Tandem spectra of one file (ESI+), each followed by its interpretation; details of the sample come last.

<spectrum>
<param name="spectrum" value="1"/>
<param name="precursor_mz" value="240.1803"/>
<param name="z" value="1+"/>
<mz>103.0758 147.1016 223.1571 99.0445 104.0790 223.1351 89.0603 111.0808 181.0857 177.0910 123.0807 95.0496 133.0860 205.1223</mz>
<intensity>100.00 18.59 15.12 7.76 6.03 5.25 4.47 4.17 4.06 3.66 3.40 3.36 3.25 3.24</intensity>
<annotation>"C5H11O2+ (*CCOCCOC)" "C7H15O3+ (*CCOCCOCCOC)" "" "C5H7O2+ (loss of C5H19NO3)" "" "" "C4H9O2+ (*COCCOC)" "C7H11O+ (loss of C3H15NO4)" "" "" "" "" "" ""</annotation>
</spectrum>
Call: [M+NH4]+ of C10H22O5, probably Tetraglyme, COCCOCCOCCOCCOC. It comes off at 122 s.
Candidates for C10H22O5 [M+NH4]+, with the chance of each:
  Tetraglyme, COCCOCCOCCOCCOC, p=0.87
  something else, p=0.13

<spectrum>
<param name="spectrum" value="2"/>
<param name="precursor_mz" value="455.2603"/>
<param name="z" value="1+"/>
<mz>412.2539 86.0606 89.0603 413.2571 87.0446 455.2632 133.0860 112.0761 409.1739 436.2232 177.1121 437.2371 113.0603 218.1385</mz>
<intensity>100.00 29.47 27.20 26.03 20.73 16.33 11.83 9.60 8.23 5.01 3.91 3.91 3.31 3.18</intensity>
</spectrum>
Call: Tentative formulas, best first: C19H39N2O10+ 0.35. Mass differences fit HNCO to 412.2539. Fragments with one fitting formula: 133.0860 C6H13O3+, 112.0761 C6H10NO+, 89.0603 C4H9O2+, 87.0446 C4H7O2+, 86.0606 C4H8NO+. It comes off at 122 s.

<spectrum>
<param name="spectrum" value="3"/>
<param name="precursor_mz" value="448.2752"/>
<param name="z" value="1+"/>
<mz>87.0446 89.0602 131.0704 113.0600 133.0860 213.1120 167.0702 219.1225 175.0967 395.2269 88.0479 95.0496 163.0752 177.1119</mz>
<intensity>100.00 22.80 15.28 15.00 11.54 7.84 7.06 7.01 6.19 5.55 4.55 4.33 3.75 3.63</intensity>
<annotation>"C4H7O2+" "C4H9O2+" "C6H11O3+" "C6H9O2+" "C6H13O3+" "C11H17O4+" "C9H11O3+" "C10H19O5+" "C8H15O4+" "C18H35O9+ (loss of 2 H2O + NH3)" "" "C6H7O+" "" ""</annotation>
</spectrum>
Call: Tentative composition C18H42NO11+. It comes off at 123 s.

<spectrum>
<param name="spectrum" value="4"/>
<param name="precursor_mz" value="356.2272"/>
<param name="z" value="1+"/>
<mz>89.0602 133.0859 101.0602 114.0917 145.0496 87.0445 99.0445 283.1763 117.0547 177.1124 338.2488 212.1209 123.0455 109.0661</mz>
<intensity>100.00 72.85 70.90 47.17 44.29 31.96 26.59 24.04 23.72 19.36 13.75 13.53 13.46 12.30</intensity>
<annotation>"C4H9O2+" "C6H13O3+" "C5H9O2+" "" "C6H9O4+" "C4H7O2+" "C5H7O2+" "C12H27O7+ (loss of C3H7NO)" "C5H9O3+" "C8H17O4+ (loss of C7H17NO4)" "" "" "" ""</annotation>
</spectrum>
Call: Tentative composition C15H34NO8+. It comes off at 124 s.

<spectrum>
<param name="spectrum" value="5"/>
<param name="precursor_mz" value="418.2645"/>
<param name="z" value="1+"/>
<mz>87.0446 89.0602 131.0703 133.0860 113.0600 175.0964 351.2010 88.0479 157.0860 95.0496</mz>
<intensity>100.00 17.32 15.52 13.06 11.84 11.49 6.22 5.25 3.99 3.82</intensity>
<annotation>"C4H7O2+" "C4H9O2+" "C6H11O3+" "C6H13O3+" "C6H9O2+" "C8H15O4+" "C16H31O8+ (loss of CH9NO2)" "" "" ""</annotation>
</spectrum>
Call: [M+NH4]+ of C17H36O10; a weak lead is COC(O)COCCOCCOCCOCCOCCOCCOCCO or something close to it. It comes off at 125 s.
Candidates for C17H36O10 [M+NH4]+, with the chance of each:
  COC(O)COCCOCCOCCOCCOCCOCCOCCO, p=0.17
  something else, p=0.83

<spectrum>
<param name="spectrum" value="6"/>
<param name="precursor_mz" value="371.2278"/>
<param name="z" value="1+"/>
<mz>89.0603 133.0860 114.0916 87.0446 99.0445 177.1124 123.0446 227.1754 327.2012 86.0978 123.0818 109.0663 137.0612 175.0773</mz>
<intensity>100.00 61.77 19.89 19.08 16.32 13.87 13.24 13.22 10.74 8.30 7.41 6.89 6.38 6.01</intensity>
<annotation>"C4H9O2+ (*CCOCCO)" "C6H13O3+ (*CCOCCOCCO)" "" "C4H7O2+" "C5H7O2+" "C8H17O4+ (*CCOCCOCCOCCO)" "C7H7O2+" "" "C14H31O8+ (loss of C2H4O)" "" "" "" "" ""</annotation>
</spectrum>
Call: [M+H]+ of C16H34O9, probably Octaethylene glycol, OCCOCCOCCOCCOCCOCCOCCOCCO. It comes off at 126 s.
Candidates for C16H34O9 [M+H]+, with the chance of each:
  Octaethylene glycol, OCCOCCOCCOCCOCCOCCOCCOCCO, p=0.81
  something else, p=0.19

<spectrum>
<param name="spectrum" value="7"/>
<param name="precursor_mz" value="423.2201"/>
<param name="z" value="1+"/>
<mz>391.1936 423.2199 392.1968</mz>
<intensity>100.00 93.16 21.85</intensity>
<annotation>"C16H32NaO9+ (loss of CH4O)" "C17H36NaO10+ precursor" ""</annotation>
</spectrum>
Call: C17H36NaO10+; most likely C17H36O10 as [M+Na]+. No structure assigned. Another ion of the same compound would help confirm this. It comes off at 126 s.

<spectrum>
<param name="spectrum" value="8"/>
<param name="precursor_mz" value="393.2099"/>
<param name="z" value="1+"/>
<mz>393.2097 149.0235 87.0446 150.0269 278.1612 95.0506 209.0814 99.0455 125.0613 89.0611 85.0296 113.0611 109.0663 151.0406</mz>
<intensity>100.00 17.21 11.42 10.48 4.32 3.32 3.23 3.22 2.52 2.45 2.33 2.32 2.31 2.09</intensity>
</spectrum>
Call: Tentative composition C16H34NaO9+. Another ion of the same compound would help confirm this. It comes off at 127 s.

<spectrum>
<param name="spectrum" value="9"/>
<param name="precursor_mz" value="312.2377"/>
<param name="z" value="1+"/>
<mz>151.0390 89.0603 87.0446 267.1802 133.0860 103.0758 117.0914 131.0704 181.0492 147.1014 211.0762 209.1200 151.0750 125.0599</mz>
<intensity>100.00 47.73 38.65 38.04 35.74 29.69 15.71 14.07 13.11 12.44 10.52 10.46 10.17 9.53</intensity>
<annotation>"" "C4H9O2+" "C4H7O2+" "C12H27O6+ (loss of C2H7N)" "C6H13O3+ (loss of C8H21NO3)" "C5H11O2+" "C6H13O2+ (loss of C8H21NO4)" "C6H11O3+ (loss of C8H23NO3)" "" "C7H15O3+ (loss of C7H19NO3)" "" "" "C9H11O2+ (loss of C5H23NO4)" "C7H9O2+ (loss of C7H25NO4)"</annotation>
</spectrum>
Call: C14H34NO6+; most likely C14H30O6 as [M+NH4]+. No structure assigned. It comes off at 128 s.

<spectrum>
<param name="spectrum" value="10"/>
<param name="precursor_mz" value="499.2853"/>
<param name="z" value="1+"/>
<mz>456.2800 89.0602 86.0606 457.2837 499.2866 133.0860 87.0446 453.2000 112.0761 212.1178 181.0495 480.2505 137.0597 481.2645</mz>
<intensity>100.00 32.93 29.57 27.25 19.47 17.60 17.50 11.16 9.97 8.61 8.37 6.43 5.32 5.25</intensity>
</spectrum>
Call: Mass differences fit HNCO to 456.2800. Fragments with one fitting formula: 133.0860 C6H13O3+, 112.0761 C6H10NO+, 89.0602 C4H9O2+, 87.0446 C4H7O2+, 86.0606 C4H8NO+. It comes off at 129 s.

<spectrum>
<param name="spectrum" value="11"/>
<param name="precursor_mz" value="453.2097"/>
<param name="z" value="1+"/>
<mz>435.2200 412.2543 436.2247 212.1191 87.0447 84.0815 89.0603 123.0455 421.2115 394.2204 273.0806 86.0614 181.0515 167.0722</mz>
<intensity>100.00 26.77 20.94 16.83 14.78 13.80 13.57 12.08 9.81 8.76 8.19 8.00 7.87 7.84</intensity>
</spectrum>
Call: Fragments with one fitting formula: 89.0603 C4H9O2+, 87.0447 C4H7O2+, 84.0815 C5H10N+. It comes off at 130 s.

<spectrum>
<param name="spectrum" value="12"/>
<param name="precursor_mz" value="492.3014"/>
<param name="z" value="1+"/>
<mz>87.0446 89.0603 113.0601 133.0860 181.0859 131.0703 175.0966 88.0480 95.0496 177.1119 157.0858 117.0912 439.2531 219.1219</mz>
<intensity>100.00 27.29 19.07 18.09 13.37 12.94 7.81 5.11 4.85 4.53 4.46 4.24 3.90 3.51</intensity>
<annotation>"C4H7O2+" "C4H9O2+" "C6H9O2+" "C6H13O3+" "C10H13O3+" "C6H11O3+" "C8H15O4+" "" "C6H7O+" "C8H17O4+" "C8H13O3+" "C6H13O2+" "" ""</annotation>
</spectrum>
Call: [M+NH4]+ of C20H42O12; a weak lead is OCCOCCOCCOCCOCCOOCCOCCOCCOCCOCCO or something close to it. It comes off at 131 s.
Candidates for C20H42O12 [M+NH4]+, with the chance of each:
  OCCOCCOCCOCCOCCOOCCOCCOCCOCCOCCO, p=0.20
  something else, p=0.80

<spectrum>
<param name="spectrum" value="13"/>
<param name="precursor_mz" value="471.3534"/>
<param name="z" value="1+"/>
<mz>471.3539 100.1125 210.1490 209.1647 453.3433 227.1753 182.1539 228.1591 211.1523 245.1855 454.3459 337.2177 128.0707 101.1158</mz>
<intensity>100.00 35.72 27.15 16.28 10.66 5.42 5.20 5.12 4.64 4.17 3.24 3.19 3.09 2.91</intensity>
<annotation>"C24H47N4O5+ precursor" "C6H14N+" "C12H20NO2+" "C12H21N2O+" "C24H45N4O4+ (loss of H2O)" "C12H23N2O2+" "C11H20NO+" "C12H22NO3+" "" "C12H25N2O3+" "" "" "C6H10NO2+" ""</annotation>
</spectrum>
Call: [M+H]+ of C24H46N4O5; a weak lead is NCCCCCCNC(=O)CCCCC(=O)NCCCCCCNC(=O)CCCCC(=O)O or something close to it. It comes off at 131 s.
Candidates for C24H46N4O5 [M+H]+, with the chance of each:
  NCCCCCCNC(=O)CCCCC(=O)NCCCCCCNC(=O)CCCCC(=O)O, p=0.40
  something else, p=0.60

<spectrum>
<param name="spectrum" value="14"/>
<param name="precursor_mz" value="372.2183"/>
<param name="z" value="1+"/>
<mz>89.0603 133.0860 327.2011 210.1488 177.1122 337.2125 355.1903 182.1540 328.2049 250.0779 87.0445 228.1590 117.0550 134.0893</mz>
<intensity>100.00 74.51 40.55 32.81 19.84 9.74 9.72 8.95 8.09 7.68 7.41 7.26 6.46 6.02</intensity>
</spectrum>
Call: Fragments with one fitting formula: 133.0860 C6H13O3+, 117.0550 C5H9O3+, 89.0603 C4H9O2+, 87.0445 C4H7O2+. It comes off at 132 s.

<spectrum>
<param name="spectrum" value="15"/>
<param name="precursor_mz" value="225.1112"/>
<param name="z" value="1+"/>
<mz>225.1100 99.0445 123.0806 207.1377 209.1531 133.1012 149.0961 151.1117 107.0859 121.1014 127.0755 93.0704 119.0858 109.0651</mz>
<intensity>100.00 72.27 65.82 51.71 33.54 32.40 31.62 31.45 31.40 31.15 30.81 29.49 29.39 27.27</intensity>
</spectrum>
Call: Mass differences fit C2H2O3 to 151.1117. Fragments with one fitting formula: 151.1117 C10H15O+, 149.0961 C10H13O+, 133.1012 C10H13+, 127.0755 C7H11O2+, 123.0806 C8H11O+, 121.1014 C9H13+, 119.0858 C9H11+, 109.0651 C7H9O+, 107.0859 C8H11+, 99.0445 C5H7O2+, 93.0704 C7H9+. It comes off at 132 s.

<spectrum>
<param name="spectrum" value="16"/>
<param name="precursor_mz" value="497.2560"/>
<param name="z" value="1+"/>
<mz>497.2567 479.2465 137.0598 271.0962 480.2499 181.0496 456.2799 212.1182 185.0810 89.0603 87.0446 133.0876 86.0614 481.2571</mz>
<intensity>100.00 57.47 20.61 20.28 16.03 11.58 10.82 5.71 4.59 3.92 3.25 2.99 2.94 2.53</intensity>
<annotation>"C20H42NaO12+ precursor" "C20H40NaO11+ (loss of H2O)" "C8H9O2+" "" "" "C9H9O4+" "" "" "C9H13O4+" "C4H9O2+" "C4H7O2+" "" "" ""</annotation>
</spectrum>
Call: [M+Na]+ of C20H42O12; a weak lead is OCCOCCOCCOCCOCCOOCCOCCOCCOCCOCCO or something close to it. Class: Organooxygen compounds. Another ion of the same compound would help confirm this. It comes off at 132 s.

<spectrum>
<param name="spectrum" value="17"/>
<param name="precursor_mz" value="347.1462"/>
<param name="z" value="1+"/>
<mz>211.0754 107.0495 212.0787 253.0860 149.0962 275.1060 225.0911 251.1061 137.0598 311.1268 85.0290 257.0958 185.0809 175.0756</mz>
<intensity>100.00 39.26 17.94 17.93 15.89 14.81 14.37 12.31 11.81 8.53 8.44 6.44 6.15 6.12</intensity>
<annotation>"C14H11O2+ (loss of C3H13NaO4)" "C7H7O+" "" "" "C10H13O+ (loss of C7H11NaO5)" "" "C15H13O2+ (loss of C2H11NaO4)" "C17H15O2+ (loss of H9NaO4)" "C8H9O2+" "" "C4H5O2+" "" "C9H13O4+ (loss of C8H11NaO2)" "C11H11O2+ (loss of C6H13NaO4)"</annotation>
</spectrum>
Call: Tentative composition C17H24NaO6+. Another ion of the same compound would help confirm this. It comes off at 133 s.

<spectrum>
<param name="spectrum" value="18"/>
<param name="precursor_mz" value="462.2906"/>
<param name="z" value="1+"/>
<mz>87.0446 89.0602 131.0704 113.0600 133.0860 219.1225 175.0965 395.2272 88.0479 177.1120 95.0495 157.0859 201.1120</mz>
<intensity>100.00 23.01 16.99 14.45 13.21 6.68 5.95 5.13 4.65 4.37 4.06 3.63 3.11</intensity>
<annotation>"C4H7O2+" "C4H9O2+" "C6H11O3+" "C6H9O2+" "C6H13O3+" "C10H19O5+" "C8H15O4+" "C18H35O9+ (loss of CH9NO2)" "" "C8H17O4+" "C6H7O+" "" ""</annotation>
</spectrum>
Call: C19H44NO11+; most likely C19H40O11 as [M+NH4]+. No structure assigned. It comes off at 133 s.
Candidates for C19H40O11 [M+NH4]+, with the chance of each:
  COC(O)COCCOCCOCCOCCOCCOCCOCCOCCO, p=0.18
  OCCOCCOCCOCCOCCOCCOCCOCCOCCOCO, p=0.05
  something else, p=0.77

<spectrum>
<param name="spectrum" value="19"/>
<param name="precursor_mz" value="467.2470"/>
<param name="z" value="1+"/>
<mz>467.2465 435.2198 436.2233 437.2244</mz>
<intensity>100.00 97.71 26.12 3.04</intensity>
<annotation>"C19H40NaO11+ precursor" "C18H36NaO10+ (loss of CH4O)" "" ""</annotation>
</spectrum>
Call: C19H40NaO11+; most likely C19H40O11 as [M+Na]+. No structure assigned. Another ion of the same compound would help confirm this. It comes off at 134 s.

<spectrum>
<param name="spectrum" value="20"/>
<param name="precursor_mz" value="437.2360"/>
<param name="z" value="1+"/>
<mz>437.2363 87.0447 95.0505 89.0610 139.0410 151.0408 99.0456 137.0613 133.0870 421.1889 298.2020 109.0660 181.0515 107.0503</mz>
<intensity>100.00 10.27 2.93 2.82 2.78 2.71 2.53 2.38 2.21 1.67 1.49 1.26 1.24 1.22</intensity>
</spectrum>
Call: The ion is C18H38NaO10+. Another ion of the same compound would help confirm this. It comes off at 134 s.

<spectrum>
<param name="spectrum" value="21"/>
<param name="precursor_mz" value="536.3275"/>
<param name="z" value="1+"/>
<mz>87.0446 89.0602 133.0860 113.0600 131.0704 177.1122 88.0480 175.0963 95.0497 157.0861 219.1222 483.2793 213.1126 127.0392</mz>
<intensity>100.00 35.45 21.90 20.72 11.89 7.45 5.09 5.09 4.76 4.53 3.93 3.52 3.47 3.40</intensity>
<annotation>"C4H7O2+" "C4H9O2+" "C6H13O3+" "C6H9O2+" "C6H11O3+" "C8H17O4+" "" "C8H15O4+" "C6H7O+" "C8H13O3+" "" "" "" ""</annotation>
</spectrum>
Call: C22H50NO13+; most likely C22H46O13 as [M+NH4]+. No structure assigned. It comes off at 135 s.

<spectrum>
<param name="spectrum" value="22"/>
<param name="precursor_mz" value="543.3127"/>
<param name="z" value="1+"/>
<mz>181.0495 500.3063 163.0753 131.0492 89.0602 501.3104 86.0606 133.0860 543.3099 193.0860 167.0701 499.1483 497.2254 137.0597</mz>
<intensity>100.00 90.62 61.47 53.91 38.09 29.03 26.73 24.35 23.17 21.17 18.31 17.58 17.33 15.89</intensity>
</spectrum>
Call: Mass differences fit HNCO to 500.3063. Fragments with one fitting formula: 133.0860 C6H13O3+, 89.0602 C4H9O2+, 86.0606 C4H8NO+. It comes off at 135 s.

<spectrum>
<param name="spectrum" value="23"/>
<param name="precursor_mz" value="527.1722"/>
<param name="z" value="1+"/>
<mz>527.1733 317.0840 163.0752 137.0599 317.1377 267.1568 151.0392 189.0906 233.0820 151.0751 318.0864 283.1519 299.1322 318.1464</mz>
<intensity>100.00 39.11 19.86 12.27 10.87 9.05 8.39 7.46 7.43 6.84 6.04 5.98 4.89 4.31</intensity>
<annotation>"C22H32NaO13+ precursor" "C11H18NaO9+" "C10H11O2+" "C8H9O2+" "" "C13H24NaO4+" "C8H7O3+" "C12H13O2+" "C13H13O4+" "C9H11O2+" "" "C13H24NaO5+" "" "C18H22O5+•"</annotation>
</spectrum>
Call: C22H32NaO13+; most likely C22H32O13 as [M+Na]+. No structure assigned. This scan alone may not settle the call. It comes off at 136 s.
Candidates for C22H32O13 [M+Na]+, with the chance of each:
  COc1cc(C=CCO)cc(OC)c1OC1OC(COC2OCC(O)(CO)C2O)C(O)C(O)C1O, p=0.14
  something else, p=0.86

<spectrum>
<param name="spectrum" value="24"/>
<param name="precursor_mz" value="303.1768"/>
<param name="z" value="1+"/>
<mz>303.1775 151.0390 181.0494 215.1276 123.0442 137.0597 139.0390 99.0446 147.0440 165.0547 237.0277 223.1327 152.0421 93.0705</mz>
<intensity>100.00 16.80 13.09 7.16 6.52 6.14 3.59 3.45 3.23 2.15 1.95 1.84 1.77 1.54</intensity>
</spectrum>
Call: Fragments with one fitting formula: 99.0446 C5H7O2+, 93.0705 C7H9+. It comes off at 137 s.

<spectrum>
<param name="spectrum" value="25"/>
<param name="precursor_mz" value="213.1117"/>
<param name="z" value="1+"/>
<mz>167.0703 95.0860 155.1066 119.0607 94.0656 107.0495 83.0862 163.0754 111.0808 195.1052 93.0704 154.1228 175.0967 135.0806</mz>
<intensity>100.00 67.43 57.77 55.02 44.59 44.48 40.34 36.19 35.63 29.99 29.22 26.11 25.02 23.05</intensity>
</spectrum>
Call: Mass differences fit C2H6O to 167.0703. Fragments with one fitting formula: 119.0607 C7H7N2+, 111.0808 C7H11O+, 107.0495 C7H7O+, 95.0860 C7H11+, 94.0656 C6H8N+, 93.0704 C7H9+, 83.0862 C6H11+. It comes off at 138 s.

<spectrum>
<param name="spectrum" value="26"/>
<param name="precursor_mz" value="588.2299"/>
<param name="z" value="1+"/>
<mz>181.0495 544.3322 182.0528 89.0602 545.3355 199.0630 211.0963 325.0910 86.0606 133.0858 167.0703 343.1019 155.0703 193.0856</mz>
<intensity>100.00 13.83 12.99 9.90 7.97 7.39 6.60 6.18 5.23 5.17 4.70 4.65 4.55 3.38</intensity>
<annotation>"C9H9O4+" "" "" "C4H9O2+" "" "" "C11H15O4+" "C15H17O8+" "" "C6H13O3+" "C9H11O3+" "C15H19O9+" "C8H11O3+" ""</annotation>
</spectrum>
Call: C26H38NO14+; most likely C26H34O14 as [M+NH4]+. No structure assigned. It comes off at 139 s.

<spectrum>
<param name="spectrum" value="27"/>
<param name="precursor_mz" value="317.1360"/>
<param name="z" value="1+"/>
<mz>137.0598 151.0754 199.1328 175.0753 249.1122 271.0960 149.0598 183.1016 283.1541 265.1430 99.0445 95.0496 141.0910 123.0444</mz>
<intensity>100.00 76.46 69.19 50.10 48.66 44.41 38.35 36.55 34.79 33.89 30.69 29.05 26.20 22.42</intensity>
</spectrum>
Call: Fragments with one fitting formula: 141.0910 C8H13O2+, 123.0444 C7H7O2+, 99.0445 C5H7O2+, 95.0496 C6H7O+. It comes off at 139 s.

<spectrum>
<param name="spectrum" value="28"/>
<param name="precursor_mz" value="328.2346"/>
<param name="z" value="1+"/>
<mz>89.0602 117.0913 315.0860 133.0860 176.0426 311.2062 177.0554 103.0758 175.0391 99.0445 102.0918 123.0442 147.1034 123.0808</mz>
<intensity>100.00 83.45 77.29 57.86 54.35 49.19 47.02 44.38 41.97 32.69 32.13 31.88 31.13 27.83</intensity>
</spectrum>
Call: Fragments with one fitting formula: 123.0808 C8H11O+, 123.0442 C7H7O2+, 117.0913 C6H13O2+, 103.0758 C5H11O2+, 102.0918 C5H12NO+, 99.0445 C5H7O2+, 89.0602 C4H9O2+. It comes off at 139 s.

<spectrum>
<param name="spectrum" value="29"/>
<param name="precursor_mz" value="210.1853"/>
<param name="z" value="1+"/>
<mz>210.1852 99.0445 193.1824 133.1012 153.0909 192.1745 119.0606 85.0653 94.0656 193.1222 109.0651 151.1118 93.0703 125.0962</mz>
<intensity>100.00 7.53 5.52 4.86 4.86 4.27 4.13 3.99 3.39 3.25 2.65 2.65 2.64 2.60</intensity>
<annotation>"C13H24NO+ precursor" "" "" "C10H13+ (loss of C3H11NO)" "" "C13H22N+ (loss of H2O)" "" "C5H9O+ (loss of C8H15N)" "C6H8N+ (loss of C7H16O)" "" "C7H9O+ (loss of C6H15N)" "C10H15O+ (loss of C3H9N)" "C7H9+ (loss of C6H15NO)" "C8H13O+ (loss of C5H11N)"</annotation>
</spectrum>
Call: Tentative composition C13H24NO+. It comes off at 139 s.

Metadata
Source given for the study: environmental samples
MS platform: Q Exactive
Study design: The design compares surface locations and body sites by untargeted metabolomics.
Preparation in this study: Swab extracts analysed by LC-MS/MS on a Q Exactive.
Area: Driver
Material: car surface swab
Title: MS Human habitat Group 3
